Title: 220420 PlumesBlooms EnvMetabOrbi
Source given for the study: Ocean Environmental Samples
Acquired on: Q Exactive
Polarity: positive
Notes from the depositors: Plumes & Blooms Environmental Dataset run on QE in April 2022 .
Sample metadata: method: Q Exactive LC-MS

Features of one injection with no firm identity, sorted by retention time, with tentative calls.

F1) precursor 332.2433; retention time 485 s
265.144 100
127.075 78 C7H11O2+
113.060 57 C6H9O2+
233.118 51
296.230 50
265.177 50
95.086 49 C7H11+
107.086 48 C8H11+
185.117 46 C10H17O3+
247.169 45 C16H23O2+ loss of CH11NO3
315.157 43
205.123 41
219.102 40
81.070 39 C6H9+
95.049 38 C6H7O+
279.195 37 C17H27O3+ loss of 2 H2O + NH3
109.065 36 C7H9O+
278.220 36
125.096 35 C8H13O+
145.101 35 C11H13+
153.091 33 C9H13O2+
237.148 32 C14H21O3+ loss of C3H13NO2
93.070 32 C7H9+
219.138 30 C14H19O2+
121.102 30 C9H13+
283.154 30
111.044 30 C6H7O2+
135.081 29 C9H11O+
-> Best ion formula, uncertain: C17H34NO5+. This ion alone may not settle the call. Confidence 0.88.

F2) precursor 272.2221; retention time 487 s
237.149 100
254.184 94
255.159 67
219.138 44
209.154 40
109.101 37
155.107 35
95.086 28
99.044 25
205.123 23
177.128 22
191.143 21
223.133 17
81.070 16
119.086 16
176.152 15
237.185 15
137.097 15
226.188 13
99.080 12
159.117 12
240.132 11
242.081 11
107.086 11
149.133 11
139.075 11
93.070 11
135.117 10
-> C15H30NO3+; most likely C15H26O3 as [M+NH4]+. No structure assigned.

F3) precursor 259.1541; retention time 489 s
167.107 100 C10H15O2+ loss of C3H8O3
195.102 29 C11H15O3+ loss of C2H8O2
213.112 29 C11H17O4+ loss of C2H6O
149.096 22 C10H13O+
121.101 14 C9H13+
139.112 13 C9H15O+
227.128 9 C12H19O4+ loss of CH4O
177.091 8 C11H13O2+ loss of C2H10O3
131.086 8 C10H11+
107.086 7 C8H11+
95.086 5 C7H11+
181.122 5 C11H17O2+ loss of C2H6O3
111.044 4 C6H7O2+
133.101 4
93.070 4
97.065 3
79.054 2
85.029 2
83.049 2
105.070 2
185.117 1
209.117 1
81.070 1
199.133 1
-> Tentatively dimethyl 4-oxoundecanedioate, COC(=O)CCCCCCC(=O)CCC(=O)OC or a related isomer (C13H22O5, [M+H]+). Confidence 0.51.
Candidates for C13H22O5 [M+H]+, with the chance of each: 0.14 dimethyl 4-oxoundecanedioate, COC(=O)CCCCCCC(=O)CCC(=O)OC | 0.86 something else

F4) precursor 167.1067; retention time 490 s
84.960 100
139.112 64 C9H15O+ loss of CO
93.070 39 C7H9+ loss of C3H6O2
121.101 38 C9H13+ loss of CH2O2
107.086 33 C8H11+ loss of C2H4O2
167.107 30 precursor
97.065 25 C6H9O+ loss of C4H6O
149.096 23 C10H13O+ loss of H2O
79.055 22 C6H7+ loss of C4H8O2
102.970 18
83.049 16 C5H7O+ loss of C5H8O
107.049 13 C7H7O+ loss of C3H8O
131.086 13 C10H11+ loss of 2 H2O
95.086 10 C7H11+ loss of C3H4O2
85.029 8 C4H5O2+ loss of C6H10
81.070 8 C6H9+ loss of C4H6O2
109.101 7 C8H13+ loss of C2H2O2
105.070 7 C8H9+ loss of C2H6O2
91.054 6 C7H7+ loss of C3H8O2
120.981 5
124.112 5
143.997 5
125.986 5
109.065 4
95.049 4
122.097 4
123.081 3
149.133 3
-> Composition C10H15O2+; not identified further. Confidence 1.00.

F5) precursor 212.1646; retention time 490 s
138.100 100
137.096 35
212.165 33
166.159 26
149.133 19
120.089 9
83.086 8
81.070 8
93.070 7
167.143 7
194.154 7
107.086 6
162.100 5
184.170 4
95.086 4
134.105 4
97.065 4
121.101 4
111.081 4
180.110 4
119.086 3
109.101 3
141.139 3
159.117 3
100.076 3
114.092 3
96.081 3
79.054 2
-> Composition C12H22NO2+; not identified further.

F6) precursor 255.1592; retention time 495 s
167.143 100 C11H19O+ loss of C3H4O3
111.044 72 C6H7O2+
241.144 62 C13H21O4+ loss of CH2
195.138 42 C12H19O2+ loss of C2H4O2
223.133 35 C13H19O3+ loss of CH4O
149.133 30 C11H17+
205.122 26 C13H17O2+ loss of CH6O2
81.070 25 C6H9+
177.127 23 C12H17O+ loss of C2H6O3
83.049 23 C5H7O+
159.117 21 C12H15+ loss of C2H8O4
95.086 19 C7H11+
107.086 19 C8H11+
145.101 19 C11H13+
187.112 13 C13H15O+ loss of CH8O3
93.070 13 C7H9+
135.117 11 C10H15+
97.065 11 C6H9O+
79.054 9 C6H7+
123.117 9 C9H15+
121.101 9 C9H13+
133.101 8 C10H13+
169.101 7 C13H13+ loss of CH10O4
99.081 6 C6H11O+
131.086 6 C10H11+
163.112 6 C11H15O+ loss of C3H8O3
117.070 6 C9H9+
91.054 6 C7H7+
-> C14H23O4+; most likely C14H22O4 as [M+H]+. No structure assigned. Confidence 0.81.

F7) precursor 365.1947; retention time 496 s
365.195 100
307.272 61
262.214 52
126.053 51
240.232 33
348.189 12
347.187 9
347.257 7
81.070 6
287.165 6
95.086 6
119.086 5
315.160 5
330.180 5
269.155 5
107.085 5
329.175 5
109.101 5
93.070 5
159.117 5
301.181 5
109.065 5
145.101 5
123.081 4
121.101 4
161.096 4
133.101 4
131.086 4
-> C20H29O6+; most likely C20H28O6 as [M+H]+. No structure assigned.

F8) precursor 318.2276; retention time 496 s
237.149 100 C14H21O3+ loss of C2H11NO2
219.138 87 C14H19O2+ loss of C2H13NO3
269.138 60
223.171 53
269.169 53
201.128 45 C14H17O+
251.162 37
95.086 30 C7H11+
256.264 28
81.070 27 C6H9+
187.149 27 C14H19+
301.144 26
147.117 24 C11H15+
173.133 24 C13H17+
159.118 23 C12H15+
255.138 23
191.107 22
121.101 22 C9H13+
145.101 22 C11H13+
183.102 21
219.103 20
109.065 20 C7H9O+
109.101 19 C8H13+
237.184 19 C15H25O2+ loss of CH7NO3
205.158 18
111.081 18 C7H11O+
251.129 17
107.086 17 C8H11+
-> Best ion formula, uncertain: C16H32NO5+. This scan alone may not settle the call. Confidence 0.85.

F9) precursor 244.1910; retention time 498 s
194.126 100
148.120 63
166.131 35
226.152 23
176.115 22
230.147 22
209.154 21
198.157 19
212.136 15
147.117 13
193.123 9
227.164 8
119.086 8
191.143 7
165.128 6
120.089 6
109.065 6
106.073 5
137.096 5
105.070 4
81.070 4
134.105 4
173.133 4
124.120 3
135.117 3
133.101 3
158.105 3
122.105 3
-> Composition C13H26NO3+; not identified further. This scan alone may not settle the call. Some main peaks are unassigned, so the spectrum may be mixed.

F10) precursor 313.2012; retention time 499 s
249.149 100 C15H21O3+ loss of C2H8O2
125.096 96 C8H13O+
123.044 88 C7H7O2+
185.133 76 C14H17+
97.101 71 C7H13+
277.180 70 C17H25O3+ loss of 2 H2O
231.138 67 C15H19O2+ loss of C2H10O3
117.070 64 C9H9+
203.144 59 C14H19O+
203.127 49 C10H19O4+
221.154 49 C14H21O2+ loss of C3H8O3
107.086 44 C8H11+
281.175 42 C16H25O4+ loss of CH4O
263.164 39 C16H23O3+ loss of CH6O2
295.191 33 C17H27O4+ loss of H2O
153.091 33 C9H13O2+
81.070 30 C6H9+
135.081 29 C9H11O+
93.070 27 C7H9+
79.055 27 C6H7+
143.086 26 C11H11+
121.101 23 C9H13+
95.049 22 C6H7O+
91.054 20 C7H7+
83.086 19 C6H11+
129.070 19 C10H9+
189.127 18
95.086 16 C7H11+
-> C17H29O5+; most likely C17H28O5 as [M+H]+. No structure assigned. Confidence 0.71.

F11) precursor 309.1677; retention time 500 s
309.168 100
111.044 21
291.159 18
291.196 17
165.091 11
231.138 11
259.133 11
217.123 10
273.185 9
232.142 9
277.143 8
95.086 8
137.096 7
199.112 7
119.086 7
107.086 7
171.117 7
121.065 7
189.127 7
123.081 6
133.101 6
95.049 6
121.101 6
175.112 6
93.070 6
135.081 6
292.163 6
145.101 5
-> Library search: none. No confident formula. Small ions: 171.117 C13H15+, 145.101 C11H13+, 137.096 C9H13O+, 133.101 C10H13+, 123.081 C8H11O+, 121.101 C9H13+, 119.086 C9H11+, 111.044 C6H7O2+, 107.086 C8H11+, 95.086 C7H11+, 95.049 C6H7O+, 93.070 C7H9+.

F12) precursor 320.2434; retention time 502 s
303.159 100
235.170 89 C15H23O2+ loss of CH11NO3
267.196 74 C16H27O3+ loss of 2 H2O + NH3
193.122 52
285.149 44
225.148 34 C13H21O3+ loss of C3H13NO2
257.153 33
175.112 32 C12H15O+
217.159 26 C15H21O+
147.117 25 C11H15+
221.117 23
121.101 23 C9H13+
157.101 23 C12H13+
137.096 23 C9H13O+
133.101 22 C10H13+
253.144 22
257.176 19 C14H25O4+ loss of C2H9NO
203.107 18
119.086 16 C9H11+
199.149 15
107.086 14 C8H11+
243.139 13
93.070 13 C7H9+
111.081 13 C7H11O+
189.164 13 C14H21+
143.107 12 C8H15O2+
81.070 12 C6H9+
165.128 12 C11H17O+
-> Best ion formula, uncertain: C16H34NO5+. This ion alone may not settle the call. Confidence 0.89.

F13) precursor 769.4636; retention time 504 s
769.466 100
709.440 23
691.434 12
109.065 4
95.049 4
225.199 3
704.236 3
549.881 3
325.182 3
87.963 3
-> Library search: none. No confident formula. Small ions: 109.065 C7H9O+, 95.049 C6H7O+.

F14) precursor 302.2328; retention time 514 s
253.144 100
203.180 75 C15H23+ loss of CH9NO4
267.196 62 C16H27O3+ loss of H2O + NH3
109.101 41 C8H13+
235.133 41
249.185 35 C16H25O2+ loss of 2 H2O + NH3
111.081 31 C7H11O+
231.138 30
123.117 30 C9H15+
135.117 29 C10H15+
121.101 26 C9H13+
207.138 25 C13H19O2+ loss of C3H13NO2
81.070 25 C6H9+
175.097 25 C8H15O4+
161.133 24 C12H17+
189.128 24 C13H17O+
95.086 24 C7H11+
123.044 22 C7H7O2+
133.101 21 C10H13+
221.190 21 C15H25O+ loss of CH7NO3
267.116 21
285.125 19
249.148 18
267.160 17
93.070 16 C7H9+
143.070 16 C7H11O3+
147.117 15 C11H15+
97.065 15 C6H9O+
-> C16H32NO4+; most likely C16H28O4 as [M+NH4]+. No structure assigned. This scan alone may not settle the call. Confidence 0.85.

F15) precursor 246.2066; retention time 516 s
193.159 100 C13H21O+ loss of 2 H2O + NH3
139.112 96
175.148 93 C13H19+ loss of H9NO3
133.101 76 C10H13+
95.086 70 C7H11+
229.143 66
179.106 59
215.128 57
151.112 50 C10H15O+ loss of C3H13NO2
81.070 42 C6H9+
111.117 39 C8H15+
109.101 38 C8H13+
211.133 30
197.117 26
129.091 26 C7H13O2+
147.117 25 C11H15+ loss of C2H13NO3
93.070 22 C7H9+
119.086 21 C9H11+
97.101 20 C7H13+
121.101 18 C9H13+
179.143 18 C12H19O+ loss of CH9NO2
105.070 18 C8H9+
211.169 17 C13H23O2+ loss of H2O + NH3
137.096 17
83.086 15 C6H11+
123.117 14 C9H15+
151.148 14 C11H19+ loss of C2H9NO3
109.065 13 C7H9O+
-> Best ion formula, uncertain: C13H28NO3+. Confidence 0.72.

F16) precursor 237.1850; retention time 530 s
163.076 100
219.138 81
137.096 80 C9H13O+
205.122 22
163.112 21 C11H15O+ loss of C4H10O
109.101 20 C8H13+
101.060 19 C5H9O2+
237.185 18 precursor
95.086 18 C7H11+
177.128 17 C12H17O+ loss of C3H8O
107.086 13 C8H11+
81.070 11 C6H9+
159.117 11 C12H15+ loss of C3H10O2
121.101 10 C9H13+
181.086 10
93.070 8 C7H9+
83.049 8 C5H7O+
161.133 8 C12H17+ loss of C3H8O2
145.101 8
133.101 7 C10H13+
135.117 7 C10H15+
135.081 6 C9H11O+
119.086 6 C9H11+
175.112 6 C12H15O+ loss of C3H10O
201.165 6
219.174 5 C15H23O+ loss of H2O
205.087 5
105.070 5 C8H9+
-> C15H25O2+; most likely C15H24O2 as [M+H]+. No structure assigned. Confidence 0.94.

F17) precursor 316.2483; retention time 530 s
235.170 100 C15H23O2+ loss of C2H11NO2
267.159 67
271.191 55 C15H27O4+ loss of C2H7N
239.164 53 C14H23O3+ loss of C3H11NO
249.149 41
95.086 35 C7H11+
109.101 32 C8H13+
221.153 27 C14H21O2+ loss of C3H13NO2
217.195 26 C16H25+ loss of CH9NO4
97.065 25 C6H9O+
121.101 24 C9H13+
81.070 24 C6H9+
235.205 22 C16H27O+ loss of CH7NO3
107.086 22 C8H11+
125.096 22 C8H13O+
263.201 22 C17H27O2+ loss of 2 H2O + NH3
253.180 20 C15H25O3+ loss of C2H9NO
231.138 20
135.117 19 C10H15+
281.175 19
133.101 18 C10H13+
147.117 17 C11H15+
281.210 17
263.167 16
137.096 16 C9H13O+
161.133 15 C12H17+
119.086 15 C9H11+
93.070 15 C7H9+
-> A weak lead: FA 17:2;O2, C17H30O4, [M+NH4]+. Confidence 0.54.

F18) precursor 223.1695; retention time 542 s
149.023 100
223.168 48 precursor
121.101 31 C9H13+
147.117 29 C11H15+ loss of C3H8O2
187.148 26 C14H19+ loss of 2 H2O
177.055 22
191.107 19
107.086 19 C8H11+
145.101 18 C11H13+ loss of C3H10O2
97.065 18 C6H9O+
177.127 16 C12H17O+ loss of C2H6O
93.070 15 C7H9+
131.086 15
95.086 15 C7H11+
83.086 15 C6H11+
135.117 14 C10H15+ loss of C4H8O2
163.112 13 C11H15O+ loss of C3H8O
81.070 13 C6H9+
105.070 12 C8H9+
159.117 12 C12H15+ loss of C2H8O2
149.133 10 C11H17+ loss of C3H6O2
119.086 10 C9H11+
121.065 9 C8H9O+
123.080 9 C8H11O+
205.159 9 C14H21O+ loss of H2O
109.101 8 C8H13+
167.071 8
95.049 8 C6H7O+
-> Composition C14H23O2+; not identified further. Confidence 0.96.

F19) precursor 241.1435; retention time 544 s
181.122 100 C11H17O2+ loss of C2H4O2
163.112 92 C11H15O+ loss of C2H6O3
111.044 86 C6H7O2+
191.107 83 C12H15O2+ loss of CH6O2
153.128 74 C10H17O+ loss of C3H4O3
227.128 68 C12H19O4+ loss of CH2
135.117 37 C10H15+
209.117 37 C12H17O3+ loss of CH4O
83.049 25 C5H7O+
111.081 24 C7H11O+
145.101 23 C11H13+ loss of C2H8O4
173.096 21 C12H13O+ loss of CH8O3
109.101 21 C8H13+
121.101 21 C9H13+
93.070 15 C7H9+
107.086 12 C8H11+
81.070 12 C6H9+
147.117 11 C11H15+ loss of C2H6O4
95.086 11 C7H11+
97.065 10 C6H9O+
115.039 10 C5H7O3+
131.086 10 C10H11+
149.096 9 C10H13O+ loss of C3H8O3
79.054 8 C6H7+
119.086 8 C9H11+
91.054 5 C7H7+
85.065 5 C5H9O+
223.169 5
-> C13H21O4+; most likely C13H20O4 as [M+H]+. No structure assigned. Confidence 0.72.
Candidates for C13H20O4 [M+H]+, with the chance of each: 0.09 methyl 7-(3-hydroxy-5-oxocyclopenten-1-yl)heptanoate, COC(=O)CCCCCCC1=CC(O)CC1=O | 0.09 methyl 7-(2,5-dioxocyclopentyl)heptanoate, COC(=O)CCCCCCC1C(=O)CCC1=O | 0.04 methyl 7-(2-methyl-5-oxo-2H-furan-4-yl)heptanoate, COC(=O)CCCCCCC1=CC(C)OC1=O | 0.04 methyl 7-(4-hydroxy-5-oxocyclopenten-1-yl)heptanoate, COC(=O)CCCCCCC1=CCC(O)C1=O | 0.74 something else
